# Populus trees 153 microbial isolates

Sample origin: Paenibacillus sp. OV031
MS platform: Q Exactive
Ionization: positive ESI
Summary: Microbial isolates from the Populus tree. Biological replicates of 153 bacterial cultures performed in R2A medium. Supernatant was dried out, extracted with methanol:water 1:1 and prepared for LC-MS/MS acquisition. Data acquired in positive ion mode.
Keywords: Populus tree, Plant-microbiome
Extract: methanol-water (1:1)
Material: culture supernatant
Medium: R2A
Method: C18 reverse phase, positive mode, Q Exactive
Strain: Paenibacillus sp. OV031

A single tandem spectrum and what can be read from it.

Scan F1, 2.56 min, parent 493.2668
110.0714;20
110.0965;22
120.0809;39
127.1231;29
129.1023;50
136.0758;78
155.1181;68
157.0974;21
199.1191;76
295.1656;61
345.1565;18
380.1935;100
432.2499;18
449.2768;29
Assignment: Losses from the precursor: CO2 to 449.2768. Small ions: 157.0974 C7H13N2O2+, 155.1181 C8H15N2O+, 136.0758 C8H10NO+, 127.1231 C7H15N2+, 110.0965 C7H12N+, 110.0714 C5H8N3+. Commonly read as 136.0758 (tyrosine immonium), 110.0714 (histidine immonium), though other structures fit. Formula candidates: C24H37N4O7+ (score 0.10, explains 100%).
